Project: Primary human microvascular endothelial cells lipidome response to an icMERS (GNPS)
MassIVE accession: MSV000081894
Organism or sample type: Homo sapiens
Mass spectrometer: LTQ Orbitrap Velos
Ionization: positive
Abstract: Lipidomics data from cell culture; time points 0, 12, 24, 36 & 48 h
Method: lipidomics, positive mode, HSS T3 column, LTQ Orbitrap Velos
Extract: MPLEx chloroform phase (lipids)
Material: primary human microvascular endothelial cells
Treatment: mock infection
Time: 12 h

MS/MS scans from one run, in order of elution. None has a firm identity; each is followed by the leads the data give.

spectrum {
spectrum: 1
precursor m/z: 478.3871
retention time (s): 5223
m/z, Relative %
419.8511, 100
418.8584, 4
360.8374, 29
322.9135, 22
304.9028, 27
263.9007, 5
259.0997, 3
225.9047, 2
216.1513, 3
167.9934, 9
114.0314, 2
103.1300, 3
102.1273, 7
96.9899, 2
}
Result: Ion formula probably C29H52NO4+. This scan alone may not settle the call. Much of the strong signal is not assigned to this ion.

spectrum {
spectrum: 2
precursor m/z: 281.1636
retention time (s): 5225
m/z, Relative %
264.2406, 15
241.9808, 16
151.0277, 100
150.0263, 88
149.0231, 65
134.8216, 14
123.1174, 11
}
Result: Ion formula probably C18H21N2O+. This scan alone may not settle the call.

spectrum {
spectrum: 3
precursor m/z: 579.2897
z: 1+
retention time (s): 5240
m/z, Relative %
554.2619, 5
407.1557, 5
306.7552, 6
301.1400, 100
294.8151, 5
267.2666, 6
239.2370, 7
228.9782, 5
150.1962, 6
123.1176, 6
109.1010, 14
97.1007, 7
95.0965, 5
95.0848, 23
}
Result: Ion formula probably C32H44NaO8+.
Peak assignments: m/z 301.1400 C16H22NaO4+; m/z 267.2666 C18H35O+; m/z 239.2370 C16H31O+; m/z 109.1010 C8H13+; m/z 97.1007 C7H13+; m/z 95.0848 C7H11+

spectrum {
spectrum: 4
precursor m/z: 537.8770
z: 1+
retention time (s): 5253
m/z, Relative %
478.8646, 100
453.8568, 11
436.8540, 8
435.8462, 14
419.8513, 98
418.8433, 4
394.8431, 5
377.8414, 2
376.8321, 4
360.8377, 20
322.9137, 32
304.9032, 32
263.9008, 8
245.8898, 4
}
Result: Likely inorganic or metal-containing ion.

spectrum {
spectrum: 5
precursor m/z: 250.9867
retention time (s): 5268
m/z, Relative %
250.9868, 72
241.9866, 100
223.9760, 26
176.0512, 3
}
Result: Likely inorganic or metal-containing ion. This scan alone may not settle the call.

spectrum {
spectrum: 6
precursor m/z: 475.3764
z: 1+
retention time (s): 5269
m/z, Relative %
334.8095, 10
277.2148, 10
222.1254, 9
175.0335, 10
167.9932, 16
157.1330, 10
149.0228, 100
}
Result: Tentatively Diundecyl phthalate, CCCCCCCCCCCOC(=O)c1ccccc1C(=O)OCCCCCCCCCCC or a related isomer (C30H50O4, [M+H]+). Likely class: Benzene and substituted derivatives.
Peak assignments: m/z 277.2148 C18H29O2+; m/z 149.0228 C8H5O3+

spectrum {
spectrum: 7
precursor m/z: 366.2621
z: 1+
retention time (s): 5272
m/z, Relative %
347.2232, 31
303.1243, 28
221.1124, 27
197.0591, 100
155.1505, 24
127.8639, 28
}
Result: Ion formula probably C21H36NO4+. This scan alone may not settle the call.

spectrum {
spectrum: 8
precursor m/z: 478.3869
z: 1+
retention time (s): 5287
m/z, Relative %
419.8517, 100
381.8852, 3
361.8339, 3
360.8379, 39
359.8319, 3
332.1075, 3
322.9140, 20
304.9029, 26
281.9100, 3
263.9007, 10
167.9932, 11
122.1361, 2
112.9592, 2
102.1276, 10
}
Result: Ion formula probably C29H52NO4+. This scan alone may not settle the call. Much of the strong signal is not assigned to this ion.

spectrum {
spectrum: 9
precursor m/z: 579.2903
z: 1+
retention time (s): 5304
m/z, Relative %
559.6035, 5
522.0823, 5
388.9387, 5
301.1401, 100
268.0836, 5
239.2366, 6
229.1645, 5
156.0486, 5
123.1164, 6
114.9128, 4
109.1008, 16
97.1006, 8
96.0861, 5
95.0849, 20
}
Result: Ion formula probably C32H44NaO8+.
Peak assignments: m/z 301.1401 C16H22NaO4+; m/z 239.2366 C16H31O+; m/z 123.1164 C9H15+; m/z 109.1008 C8H13+; m/z 97.1006 C7H13+; m/z 95.0849 C7H11+

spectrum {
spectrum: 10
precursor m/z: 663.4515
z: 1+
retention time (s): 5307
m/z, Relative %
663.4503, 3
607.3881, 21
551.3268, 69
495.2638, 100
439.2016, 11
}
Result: Likely Tris(2,4-di-tert-butylphenyl)phosphate, CC(C)(C)c1ccc(OP(=O)(Oc2ccc(C(C)(C)C)cc2C(C)(C)C)Oc2ccc(C(C)(C)C)cc2C(C)(C)C)c(C(C)(C)C)c1 or a close isomer (C42H63O4P, [M+H]+). Likely class: Organic phosphoric acids and derivatives.
Structure candidates for C42H63O4P [M+H]+, most likely first: Tris(2,4-di-tert-butylphenyl)phosphate, CC(C)(C)c1ccc(OP(=O)(Oc2ccc(C(C)(C)C)cc2C(C)(C)C)Oc2ccc(C(C)(C)C)cc2C(C)(C)C)c(C(C)(C)C)c1: 0.43; tris(3,5-ditert-butylphenyl) phosphate, CC(C)(C)c1cc(OP(=O)(Oc2cc(C(C)(C)C)cc(C(C)(C)C)c2)Oc2cc(C(C)(C)C)cc(C(C)(C)C)c2)cc(C(C)(C)C)c1: 0.04; something else: 0.53
Peak assignments: m/z 663.4503 C42H64O4P+ precursor; m/z 607.3881 C38H56O4P+; m/z 551.3268 C34H48O4P+; m/z 495.2638 C30H40O4P+; m/z 439.2016 C26H32O4P+

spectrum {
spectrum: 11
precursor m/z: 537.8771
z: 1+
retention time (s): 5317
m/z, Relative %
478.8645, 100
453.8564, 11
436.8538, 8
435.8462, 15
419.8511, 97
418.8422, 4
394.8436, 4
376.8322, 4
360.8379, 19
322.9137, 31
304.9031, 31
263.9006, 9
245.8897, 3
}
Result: Likely inorganic or metal-containing ion.

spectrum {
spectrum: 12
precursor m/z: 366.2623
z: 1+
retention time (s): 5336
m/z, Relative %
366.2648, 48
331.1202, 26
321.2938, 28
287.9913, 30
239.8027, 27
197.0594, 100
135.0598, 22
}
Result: Ion formula probably C21H36NO4+. This scan alone may not settle the call.

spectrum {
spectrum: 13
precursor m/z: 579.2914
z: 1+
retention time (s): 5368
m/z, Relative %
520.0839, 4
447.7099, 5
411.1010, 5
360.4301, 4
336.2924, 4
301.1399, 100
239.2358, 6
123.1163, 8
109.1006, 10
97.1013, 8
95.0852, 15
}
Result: Ion formula probably C32H44NaO8+.
Peak assignments: m/z 301.1399 C16H22NaO4+; m/z 239.2358 C16H31O+; m/z 123.1163 C9H15+; m/z 109.1006 C8H13+; m/z 97.1013 C7H13+; m/z 95.0852 C7H11+

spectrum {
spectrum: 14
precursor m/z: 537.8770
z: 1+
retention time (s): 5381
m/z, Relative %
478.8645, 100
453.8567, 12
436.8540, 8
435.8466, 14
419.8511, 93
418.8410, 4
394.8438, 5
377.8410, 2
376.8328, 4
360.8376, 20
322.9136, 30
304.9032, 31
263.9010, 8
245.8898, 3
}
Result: Likely inorganic or metal-containing ion.

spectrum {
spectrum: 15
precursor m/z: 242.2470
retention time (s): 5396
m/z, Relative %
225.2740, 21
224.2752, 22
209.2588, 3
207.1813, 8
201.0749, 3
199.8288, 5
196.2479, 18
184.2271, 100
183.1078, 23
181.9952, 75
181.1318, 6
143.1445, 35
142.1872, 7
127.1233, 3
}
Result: Ion formula probably C15H32NO+. This scan alone may not settle the call. Much of the strong signal is not assigned to this ion.

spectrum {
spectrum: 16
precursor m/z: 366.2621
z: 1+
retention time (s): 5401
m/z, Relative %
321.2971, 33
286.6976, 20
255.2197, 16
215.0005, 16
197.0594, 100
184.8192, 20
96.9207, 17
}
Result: Ion formula probably C21H36NO4+.
